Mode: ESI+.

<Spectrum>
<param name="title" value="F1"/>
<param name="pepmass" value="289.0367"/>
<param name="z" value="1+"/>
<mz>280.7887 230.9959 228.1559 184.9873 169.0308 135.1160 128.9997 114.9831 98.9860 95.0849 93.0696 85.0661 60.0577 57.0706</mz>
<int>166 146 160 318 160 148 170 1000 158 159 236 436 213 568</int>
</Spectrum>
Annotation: Low-mass fragments fit 95.0849 C7H11+, 93.0696 C7H9+, 57.0706 C4H9+.

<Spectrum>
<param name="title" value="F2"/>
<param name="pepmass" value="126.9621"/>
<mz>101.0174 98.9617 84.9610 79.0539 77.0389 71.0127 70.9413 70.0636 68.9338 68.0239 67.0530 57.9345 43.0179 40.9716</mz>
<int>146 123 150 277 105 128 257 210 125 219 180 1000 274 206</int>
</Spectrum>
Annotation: No annotation.

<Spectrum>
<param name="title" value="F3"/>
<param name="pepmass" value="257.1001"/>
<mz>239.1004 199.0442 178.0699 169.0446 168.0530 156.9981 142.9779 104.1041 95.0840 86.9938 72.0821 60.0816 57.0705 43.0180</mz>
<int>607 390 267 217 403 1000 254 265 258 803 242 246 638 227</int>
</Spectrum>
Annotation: Low-mass fragments fit 60.0816 C3H10N+, 57.0705 C4H9+, 43.0180 C2H3O+.

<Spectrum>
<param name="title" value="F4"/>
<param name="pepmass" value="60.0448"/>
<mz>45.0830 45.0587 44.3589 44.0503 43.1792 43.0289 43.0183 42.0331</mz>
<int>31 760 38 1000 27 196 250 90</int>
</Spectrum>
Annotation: Ion formula C2H6NO+; adduct and structure open.

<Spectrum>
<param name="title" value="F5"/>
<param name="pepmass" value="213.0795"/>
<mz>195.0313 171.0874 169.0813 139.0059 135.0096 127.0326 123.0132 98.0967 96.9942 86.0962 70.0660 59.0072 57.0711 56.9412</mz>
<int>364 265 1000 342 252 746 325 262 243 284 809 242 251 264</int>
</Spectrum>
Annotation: Low-mass fragments fit 98.0967 C6H12N+, 86.0962 C5H12N+, 70.0660 C4H8N+. Possible markers: 86.0962 (leucine or isoleucine immonium), 70.0660 (proline immonium).

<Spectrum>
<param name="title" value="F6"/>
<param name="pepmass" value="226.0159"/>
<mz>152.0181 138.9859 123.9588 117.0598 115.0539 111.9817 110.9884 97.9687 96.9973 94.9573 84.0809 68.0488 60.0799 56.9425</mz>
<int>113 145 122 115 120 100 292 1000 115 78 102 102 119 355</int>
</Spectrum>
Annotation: Reads as inorganic or metal-containing ion.

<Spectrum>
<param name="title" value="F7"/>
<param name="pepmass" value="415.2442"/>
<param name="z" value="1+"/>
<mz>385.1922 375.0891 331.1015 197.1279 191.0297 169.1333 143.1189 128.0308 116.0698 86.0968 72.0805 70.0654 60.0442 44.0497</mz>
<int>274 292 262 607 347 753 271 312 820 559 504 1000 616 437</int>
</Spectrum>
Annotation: Low-mass fragments fit 143.1189 C7H15N2O+, 116.0698 C5H10NO2+, 86.0968 C5H12N+, 72.0805 C4H10N+, 70.0654 C4H8N+, 60.0442 C2H6NO+, 44.0497 C2H6N+. Possible markers: 86.0968 (leucine or isoleucine immonium), 70.0654 (proline immonium). Tentative formulas, best first: C19H32N6NaO3+, score 0.27; C20H35N2O7+, score 0.09.

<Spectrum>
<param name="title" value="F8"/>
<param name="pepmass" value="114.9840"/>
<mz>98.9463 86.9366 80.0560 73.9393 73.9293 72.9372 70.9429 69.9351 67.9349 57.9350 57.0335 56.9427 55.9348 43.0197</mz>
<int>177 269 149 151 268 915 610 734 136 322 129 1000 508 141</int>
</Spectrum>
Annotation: Reads as inorganic or metal-containing ion.

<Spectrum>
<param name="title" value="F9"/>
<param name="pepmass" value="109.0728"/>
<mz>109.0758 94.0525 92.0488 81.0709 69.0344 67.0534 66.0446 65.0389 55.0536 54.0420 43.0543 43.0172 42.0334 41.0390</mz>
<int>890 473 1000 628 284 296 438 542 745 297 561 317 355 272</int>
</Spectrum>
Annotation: Low-mass fragments fit 55.0536 C4H7+, 43.0543 C3H7+, 42.0334 C2H4N+, 41.0390 C3H5+.

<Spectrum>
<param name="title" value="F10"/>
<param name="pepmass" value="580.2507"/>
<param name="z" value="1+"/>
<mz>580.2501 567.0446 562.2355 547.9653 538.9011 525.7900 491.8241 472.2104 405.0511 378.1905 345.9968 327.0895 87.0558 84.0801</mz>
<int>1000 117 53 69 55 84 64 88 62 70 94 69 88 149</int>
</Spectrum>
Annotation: Low-mass fragments fit 87.0558 C3H7N2O+, 84.0801 C5H10N+. Possible markers: 84.0801 (lysine or pipecolate immonium).

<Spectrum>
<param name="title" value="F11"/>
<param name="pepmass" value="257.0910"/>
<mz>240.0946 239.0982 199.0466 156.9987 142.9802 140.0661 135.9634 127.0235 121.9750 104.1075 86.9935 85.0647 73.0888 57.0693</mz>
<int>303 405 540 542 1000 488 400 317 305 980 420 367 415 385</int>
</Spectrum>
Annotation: Low-mass fragments fit 104.1075 C5H14NO+, 57.0693 C4H9+. Possible markers: 104.1075 (choline).

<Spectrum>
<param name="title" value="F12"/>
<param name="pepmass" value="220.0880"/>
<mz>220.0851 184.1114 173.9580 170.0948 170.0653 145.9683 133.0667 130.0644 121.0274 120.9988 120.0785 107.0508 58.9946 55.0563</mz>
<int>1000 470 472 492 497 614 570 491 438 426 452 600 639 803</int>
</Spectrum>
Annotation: Mass differences fit HCl to 184.1114. Low-mass fragments fit 130.0644 C9H8N+. Possible markers: 130.0644 (indole methylene).

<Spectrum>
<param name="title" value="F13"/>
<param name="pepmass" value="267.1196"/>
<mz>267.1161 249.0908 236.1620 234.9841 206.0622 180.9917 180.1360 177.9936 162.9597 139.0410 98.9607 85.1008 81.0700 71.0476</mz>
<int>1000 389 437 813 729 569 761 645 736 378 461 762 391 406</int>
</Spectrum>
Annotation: Low-mass fragments fit 85.1008 C6H13+, 81.0700 C6H9+.

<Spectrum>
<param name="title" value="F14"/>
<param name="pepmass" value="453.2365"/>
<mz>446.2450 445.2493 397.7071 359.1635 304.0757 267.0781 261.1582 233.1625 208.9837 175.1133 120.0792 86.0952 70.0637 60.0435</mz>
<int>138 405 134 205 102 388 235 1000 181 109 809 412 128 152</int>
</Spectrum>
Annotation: Low-mass fragments fit 86.0952 C5H12N+, 60.0435 C2H6NO+. Possible markers: 86.0952 (leucine or isoleucine immonium).

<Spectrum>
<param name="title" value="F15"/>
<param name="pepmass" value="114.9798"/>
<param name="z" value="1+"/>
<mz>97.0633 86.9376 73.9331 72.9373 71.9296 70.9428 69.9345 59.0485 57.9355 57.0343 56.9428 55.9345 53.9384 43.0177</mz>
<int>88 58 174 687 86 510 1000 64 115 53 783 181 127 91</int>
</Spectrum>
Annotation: Unassigned.

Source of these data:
Organism or sample type: Homo sapiens
Mass spectrometer: 6545 Q-TOF LC/MS
Study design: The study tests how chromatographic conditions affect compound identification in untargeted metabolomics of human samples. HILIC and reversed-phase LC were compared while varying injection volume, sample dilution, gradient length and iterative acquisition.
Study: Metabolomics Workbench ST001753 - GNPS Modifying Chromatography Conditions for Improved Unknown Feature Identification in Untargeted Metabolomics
Keywords: GNPS
Accession: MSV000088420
